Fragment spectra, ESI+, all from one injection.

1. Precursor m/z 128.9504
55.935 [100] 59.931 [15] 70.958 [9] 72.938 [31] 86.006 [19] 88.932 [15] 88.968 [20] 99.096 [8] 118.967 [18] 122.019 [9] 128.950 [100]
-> Reads as inorganic or metal-containing ion. Estimated probability 0.80. Observed at 6.1 min.

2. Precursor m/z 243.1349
51.025 [5] 55.027 [5] 75.915 [6] 95.028 [6] 95.086 [9] [C7H11+] 100.967 [6] 107.085 [7] [C8H11+] 109.102 [8] [C8H13+] 128.849 [6] 131.085 [9] [C10H11+] 145.100 [9] [C11H13+] 159.117 [9] [C12H15+] 173.132 [10] [C13H17+] 243.135 [100] [C14H20NaO2+ precursor]
-> Ion formula probably C14H20NaO2+. A better scan would help confirm this. Estimated probability 0.75. Observed at 6.1 min.
Candidates for C14H20O2 [M+Na]+, with the chance of each: 2-Phenylethyl hexanoate, CCCCCC(=O)OCCc1ccccc1, p=0.15; other, p=0.85

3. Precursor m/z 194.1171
58.065 [20] [C3H8N+] 71.952 [7] 81.070 [5] [C6H9+] 107.049 [3] [C7H7O+] 107.085 [2] 111.968 [9] 119.085 [7] [C9H11+] 129.979 [5] 130.966 [2] 130.989 [2] 133.101 [2] [C10H13+] 135.044 [58] [C8H7O2+] 136.047 [3] 147.117 [2] 148.977 [5] 175.148 [13] 176.151 [2] 194.117 [100] [C11H16NO2+ precursor]
-> C11H16NO2+; most likely C11H16NO2 as [M]+. No structure assigned. Estimated probability 0.71. Observed at 6.1 min.
Candidates for C11H16NO2 [M]+, with the chance of each: (4-carboxyphenyl)methyl-trimethylazanium, C[N+](C)(C)Cc1ccc(C(=O)O)cc1, p=0.53; other, p=0.47

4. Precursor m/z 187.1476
83.085 [10] [C6H11+] 88.021 [63] 96.065 [6] 131.085 [10] [C10H11+] 139.888 [7] 145.101 [55] [C11H13+] 159.117 [10] [C12H15+] 187.148 [100] [C14H19+ precursor]
-> The ion is C14H19+. Estimated probability 1.00. Observed at 6.2 min.

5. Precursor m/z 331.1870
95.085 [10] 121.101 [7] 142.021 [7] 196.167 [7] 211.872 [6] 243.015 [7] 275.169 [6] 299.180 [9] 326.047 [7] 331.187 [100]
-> Ion formula probably C18H28NaO4+. Observed at 6.2 min.

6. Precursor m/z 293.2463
55.055 [10] [C4H7+] 67.054 [56] [C5H7+] 69.070 [15] [C5H9+] 81.070 [100] [C6H9+] 93.070 [18] [C7H9+] 95.049 [12] [C6H7O+] 95.085 [96] [C7H11+] 107.085 [15] [C8H11+] 109.101 [57] [C8H13+] 121.101 [14] [C9H13+] 123.117 [29] [C9H15+] 135.117 [14] [C10H15+] 137.132 [16] [C10H17+] 147.117 [11] [C11H15+] 151.111 [18] [C10H15O+] 243.210 [12] [C18H27+] 261.220 [12] [C18H29O+] 293.247 [28] [C19H33O2+ precursor]
-> Tentatively the lipid FA 18:3 methyl ester (C19H32O2, [M+H]+). Estimated probability 0.84. Observed at 6.2 min.

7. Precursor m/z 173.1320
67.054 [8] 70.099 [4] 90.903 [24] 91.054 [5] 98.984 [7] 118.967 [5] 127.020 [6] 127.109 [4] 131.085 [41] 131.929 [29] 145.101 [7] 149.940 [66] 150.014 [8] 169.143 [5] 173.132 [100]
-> The ion is C13H17+. A better scan would help confirm this. Observed at 6.2 min.

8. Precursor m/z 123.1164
55.935 [7] 56.965 [9] 67.054 [26] [C5H7+] 70.013 [8] 72.937 [77] 79.018 [24] 79.054 [10] [C6H7+] 81.070 [100] [C6H9+] 82.073 [2] 83.060 [4] 88.023 [9] 90.948 [33] 95.085 [9] [C7H11+] 99.948 [8] 100.024 [8] 108.958 [4] 113.963 [8] 123.117 [26] [C9H15+ precursor]
-> The ion is C9H15+. A better scan would help confirm this. Estimated probability 0.96. Observed at 6.2 min.

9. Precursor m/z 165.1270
67.055 [15] [C5H7+] 81.070 [30] [C6H9+] 83.930 [5] 91.054 [11] [C7H7+] 95.086 [14] [C7H11+] 105.070 [11] [C8H9+] 107.060 [5] 107.085 [5] [C8H11+] 109.101 [14] [C8H13+] 115.964 [14] 119.085 [15] [C9H11+] 121.101 [10] [C9H13+] 124.087 [12] 137.095 [8] [C9H13O+] 142.967 [100] 147.116 [28] [C11H15+] 148.086 [10] 165.127 [59] [C11H17O+ precursor]
-> The ion is C11H17O+. Estimated probability 1.00. Observed at 6.3 min.

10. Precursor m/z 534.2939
86.096 [19] [C5H12N+] 102.113 [3] 104.107 [100] [C5H14NO+] 129.999 [3] 177.026 [3] 228.835 [3] 260.765 [3] 475.225 [11] 527.944 [3] 534.296 [4] [C24H50KNO7P+ precursor]
-> Likely the lipid LPC 16:0 (C24H50NO7P, [M+K]+). Estimated probability 0.81. Observed at 6.3 min.

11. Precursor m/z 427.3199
55.055 [11] [C4H7+] 69.070 [17] [C5H9+] 81.070 [21] [C6H9+] 95.085 [26] [C7H11+] 107.085 [17] [C8H11+] 109.101 [23] [C8H13+] 115.036 [100] 135.117 [19] [C10H15+] 147.024 [14] 203.142 [19] [C14H19O+]
-> Ion formula probably C28H43O3+. Estimated probability 0.84. Observed at 6.3 min.
Candidates, with the chance of each: CC(C)C(C)C=CC(C)C1CCC2C1(C)CCC1C23C=CC2(CC4(O)OC4CC12C)O3 as [M+H]+, p=0.11; CC(C)C(C)C=CC(C)C1CCC2C3=CC(O)C45CC(O)CCC4(C)C3(CCC21C)OO5 as [M+H-H2O]+, p=0.08; C=C(O)C(C)CCCC(C)C1C(=O)CC2C3CC=C4CC(=O)CCC4(C)C3CCC21C as [M+H]+, p=0.06; CC(C)C(C)C=CC(C)C1CC=C2C3=C(CCC21C)C1(C)CCC(O)CC1(O)C(=O)C3 as [M+H]+, p=0.05; other, p=0.70

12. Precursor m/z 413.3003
81.070 [3] 83.085 [2] 95.086 [3] 109.101 [4] 116.034 [26] [C4H6NO3+] 121.101 [3] 145.061 [100] [C5H9N2O3+] 149.132 [3] 203.179 [3] 227.178 [2] 326.735 [2] 395.291 [10] [C22H39N2O4+] 413.301 [12] [C22H41N2O5+ precursor]
-> C22H41N2O5+; most likely C22H40N2O5 as [M+H]+. No structure assigned. A better scan would help confirm this. Estimated probability 0.73. Observed at 6.3 min.

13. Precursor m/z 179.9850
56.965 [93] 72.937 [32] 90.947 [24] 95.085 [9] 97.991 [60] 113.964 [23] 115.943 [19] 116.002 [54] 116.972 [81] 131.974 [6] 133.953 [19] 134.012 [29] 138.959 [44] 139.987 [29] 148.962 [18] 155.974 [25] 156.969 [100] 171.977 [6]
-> Reads as inorganic or metal-containing ion. Estimated probability 0.80. Observed at 6.3 min.

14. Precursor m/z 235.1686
57.013 [3] 57.070 [20] [C4H9+ (*C(C)(C)C)] 89.078 [3] 95.085 [4] [C7H11+] 153.993 [3] 179.106 [30] [C11H15O2+ (*c1cc(C=O)cc(C(C)(C)C)c1O)] 235.169 [100] [C15H23O2+ precursor]
-> [M+H]+ of C15H22O2, probably 3,5-Ditert-butyl-4-hydroxybenzaldehyde, CC(C)(C)c1cc(C=O)cc(C(C)(C)C)c1O. Estimated probability 0.87. Observed at 6.4 min.
Candidates for C15H22O2 [M+H]+, with the chance of each: 3,5-Ditert-butyl-4-hydroxybenzaldehyde, CC(C)(C)c1cc(C=O)cc(C(C)(C)C)c1O, p=0.87; 3,5-Di-tert-butylsalicylaldehyde, CC(C)(C)c1cc(C=O)c(O)c(C(C)(C)C)c1, p=0.06; other, p=0.07

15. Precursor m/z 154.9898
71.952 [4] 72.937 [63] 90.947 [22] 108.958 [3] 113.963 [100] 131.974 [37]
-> Reads as inorganic or metal-containing ion. Estimated probability 0.80. Observed at 6.4 min.

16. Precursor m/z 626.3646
62.060 [11] [C2H8NO+] 69.070 [6] [C5H9+] 86.060 [6] [C4H8NO+] 95.085 [7] [C7H11+] 151.816 [6] 207.005 [10] [C6H8O6P+] 243.028 [6] [C13H7O5+] 276.713 [6] 286.066 [41] [C12H14O8+•] 292.299 [100] [C20H38N+] 293.302 [8] 310.310 [29] [C20H40NO+] 390.279 [12] 408.774 [8] 453.530 [8] 512.163 [6] 534.315 [41] 538.573 [8]
-> Ion formula probably C29H57NO11P+. Estimated probability 0.57. Observed at 6.4 min.

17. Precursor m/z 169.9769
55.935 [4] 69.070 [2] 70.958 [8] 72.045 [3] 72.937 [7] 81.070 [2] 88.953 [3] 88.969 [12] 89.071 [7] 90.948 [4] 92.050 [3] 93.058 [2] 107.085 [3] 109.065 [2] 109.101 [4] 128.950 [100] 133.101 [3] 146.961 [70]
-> Reads as inorganic or metal-containing ion. Estimated probability 0.80. Observed at 6.4 min.

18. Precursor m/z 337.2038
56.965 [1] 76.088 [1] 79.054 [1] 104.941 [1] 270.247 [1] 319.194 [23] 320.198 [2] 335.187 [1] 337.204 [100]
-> Mass differences fit H2O to 319.194. Tentative formulas, best first: C19H30ClN2O+, score 0.17. Observed at 6.4 min.

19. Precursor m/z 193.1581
58.065 [23] 67.054 [15] [C5H7+] 81.070 [27] [C6H9+] 93.070 [17] [C7H9+] 95.085 [44] [C7H11+] 105.069 [13] [C8H9+] 107.085 [21] [C8H11+] 109.101 [29] [C8H13+] 111.968 [17] 119.085 [30] [C9H11+] 133.101 [40] [C10H13+] 135.044 [66] 135.116 [16] [C10H15+] 147.117 [17] [C11H15+] 149.132 [20] [C11H17+] 175.148 [98] [C13H19+] 176.151 [13] 193.158 [100] [C13H21O+ precursor]
-> C13H21O+; most likely C13H20O as [M+H]+. No structure assigned. Estimated probability 0.80. Observed at 6.4 min.

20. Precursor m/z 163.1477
55.055 [3] 67.054 [9] [C5H7+] 69.070 [11] [C5H9+] 71.929 [3] 72.937 [32] 79.054 [18] [C6H7+] 81.070 [42] [C6H9+] 83.086 [4] 90.947 [11] 93.070 [40] [C7H9+] 95.085 [32] [C7H11+] 105.033 [3] 107.085 [73] [C8H11+] 113.963 [100] 121.101 [50] [C9H13+] 131.974 [41] 135.116 [14] [C10H15+] 163.148 [96] [C12H19+ precursor]
-> The ion is C12H19+. Estimated probability 0.99. Observed at 6.5 min.

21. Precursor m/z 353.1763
70.958 [2] 72.937 [3] 81.070 [2] 90.947 [5] 229.051 [2] 237.057 [6] [C13H6FN4+] 251.072 [2] 255.068 [6] [C13H8FN4O+] 281.097 [2] 285.130 [3] 293.117 [2] 331.134 [12] 333.150 [41] 334.154 [3] 335.166 [72] [C20H20FN4+] 336.170 [5] 351.160 [3] 353.177 [100] [C20H22FN4O+ precursor]
-> The ion is C20H22FN4O+. A better scan would help confirm this. Estimated probability 0.91. Observed at 6.5 min.

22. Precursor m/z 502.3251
86.096 [21] [C5H12N+] 104.107 [100] [C5H14NO+] 388.815 [2] 443.252 [58] [C21H41NaO6P+] 444.258 [4] 502.327 [7] [C24H50NNaO6P+ precursor]
-> C24H50NNaO6P+; most likely C24H50NO6P as [M+Na]+. No structure assigned. Estimated probability 1.00. Observed at 6.5 min.

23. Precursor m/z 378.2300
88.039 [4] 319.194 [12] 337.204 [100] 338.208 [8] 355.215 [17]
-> Tentative formulas, best first: C18H36NO5S+, score 0.34. Observed at 6.5 min.

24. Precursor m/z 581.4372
52.023 [3] 133.858 [4] 134.951 [5] 148.183 [4] 226.772 [5] 293.207 [9] [C16H30NaO3+] 295.102 [5] 311.218 [52] [C16H32NaO4+] 581.438 [100] [C32H62NaO7+ precursor]
-> Ion formula probably C32H62NaO7+. Estimated probability 0.72. Observed at 6.5 min.
Candidates for C32H62O7 [M+Na]+, with the chance of each: CCCCCCCCOC1(C(C)OC(C)C2(OCCCCCCCC)CCC(COC)O2)CCC(COC)O1, p=0.11; other, p=0.89

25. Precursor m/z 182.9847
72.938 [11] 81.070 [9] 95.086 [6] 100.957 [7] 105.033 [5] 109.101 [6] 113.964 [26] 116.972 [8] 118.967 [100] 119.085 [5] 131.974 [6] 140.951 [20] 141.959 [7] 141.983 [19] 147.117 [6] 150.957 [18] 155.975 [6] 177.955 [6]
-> Reads as inorganic or metal-containing ion. Estimated probability 0.80. Observed at 6.6 min.

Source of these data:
Organism or sample type: Mus musculus
Mass spectrometer: Q Exactive
Material: stool
Sleep: ad libitum
Treatment: MV
Time: necropsy
Strain: C57BL/6N
Method: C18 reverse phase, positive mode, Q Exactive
Latitude and longitude as deposited: 42.06 N, 87.67 W
Extract: methanol-water (1:1)
Dataset: ONR Primary - Stool
